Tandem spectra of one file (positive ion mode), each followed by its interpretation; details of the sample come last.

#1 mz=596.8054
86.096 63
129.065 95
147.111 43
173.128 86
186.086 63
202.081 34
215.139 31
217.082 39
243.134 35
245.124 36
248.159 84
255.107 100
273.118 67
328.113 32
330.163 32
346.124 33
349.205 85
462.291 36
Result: Fragments with one fitting formula: 86.096 C5H12N+. It comes off at 188 s.

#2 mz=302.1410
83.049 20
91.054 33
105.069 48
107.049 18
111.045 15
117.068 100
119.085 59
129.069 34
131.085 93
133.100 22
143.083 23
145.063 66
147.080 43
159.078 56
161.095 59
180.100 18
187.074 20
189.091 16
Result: Best ion formula, uncertain: C14H24NO4S+. It comes off at 210 s.
Peaks:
  83.049: C5H7O+
  91.054: C7H7+
  105.069: C8H9+
  107.049: C7H7O+
  111.045: C6H7O2+
  117.068: C9H9+
  119.085: C9H11+
  129.069: C10H9+
  131.085: C10H11+
  133.100: C10H13+
  143.083: C11H11+
  145.063: C10H9O+
  147.080: C10H11O+
  159.078: C11H11O+
  161.095: C11H13O+
  180.100: C10H14NO2+
  187.074: C12H11O2+
  189.091: C12H13O2+

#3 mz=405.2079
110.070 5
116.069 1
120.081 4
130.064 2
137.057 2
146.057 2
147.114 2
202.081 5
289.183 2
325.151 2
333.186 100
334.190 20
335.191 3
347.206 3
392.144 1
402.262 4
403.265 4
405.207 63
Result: Likely formula C17H34O9 ([M+Na]+, ion C17H34NaO9+). It comes off at 218 s.
Chance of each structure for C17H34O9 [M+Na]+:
  CCOCCOCCOCCOCCOCCOCCOCCC(=O)O (24%)
  not listed (76%)

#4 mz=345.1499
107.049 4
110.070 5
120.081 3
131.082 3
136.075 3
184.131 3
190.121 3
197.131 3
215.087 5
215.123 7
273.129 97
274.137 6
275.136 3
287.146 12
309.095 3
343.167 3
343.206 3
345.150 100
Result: Best ion formula, uncertain: C14H26NaO8+. The call may need more than this one scan. It comes off at 222 s.
Peaks:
  215.087: C8H16NaO5+
  215.123: C9H20NaO4+
  345.150: precursor

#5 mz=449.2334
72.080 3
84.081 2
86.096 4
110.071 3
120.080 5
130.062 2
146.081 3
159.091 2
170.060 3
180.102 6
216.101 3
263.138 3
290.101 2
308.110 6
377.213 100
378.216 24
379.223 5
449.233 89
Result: Best ion formula, uncertain: C22H33N4O6+. The call may need more than this one scan. It comes off at 223 s.
Peaks:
  120.080: C8H10N+
  180.102: C10H14NO2+
  308.110: C15H18NO6+
  377.213: C19H29N4O4+
  379.223: C20H31N2O5+
  449.233: precursor

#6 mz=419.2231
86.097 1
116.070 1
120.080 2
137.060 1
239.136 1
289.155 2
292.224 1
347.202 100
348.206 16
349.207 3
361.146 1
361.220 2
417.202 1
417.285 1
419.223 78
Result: Likely formula C18H36O9 ([M+Na]+, ion C18H36NaO9+). Likely class: Carboxylic acids and derivatives. It comes off at 235 s.
Chance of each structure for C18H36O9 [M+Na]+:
  CCCOCCOCCOCCOCCOCCOCCOCCC(=O)O (6%)
  O=C(O)CCOCCCOCCCOCCCOCCCOCC(O)CO (in silico) (4%)
  CC(C)OCCOCCOCCOCCOCCOCCOCCC(=O)O (4%)
  COCCOCCOCCOCCOCCCOCCCOCCC(=O)O (in silico) (3%)
  not listed (83%)

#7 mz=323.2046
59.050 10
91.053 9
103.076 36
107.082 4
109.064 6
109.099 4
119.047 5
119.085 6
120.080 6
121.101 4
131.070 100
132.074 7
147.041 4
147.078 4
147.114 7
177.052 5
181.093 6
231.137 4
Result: Best ion formula, uncertain: C15H31O7+. This ion alone may not settle the call. It comes off at 236 s.
Peaks:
  91.053: C7H7+
  103.076: C5H11O2+
  109.064: C7H9O+
  119.047: C8H7O+
  119.085: C9H11+
  131.070: C6H11O3+

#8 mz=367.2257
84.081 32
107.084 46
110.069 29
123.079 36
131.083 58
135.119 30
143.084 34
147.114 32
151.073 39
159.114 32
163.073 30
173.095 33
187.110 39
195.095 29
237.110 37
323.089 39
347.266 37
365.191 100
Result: Fragments with one fitting formula: 84.081 C5H10N+. Commonly read as 84.081 (lysine or pipecolate immonium), though other structures fit. It comes off at 246 s.

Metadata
Organism or sample type: Mus musculus
Mass spectrometer: maXis
Preparation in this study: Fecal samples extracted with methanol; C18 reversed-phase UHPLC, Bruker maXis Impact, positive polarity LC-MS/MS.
This injection: material: feces; extract: methanol; method: C18 RP-UHPLC, positive mode, maXis Impact
Title: SEED Mouse Fecal
Tags: mouse, fecal, SEED
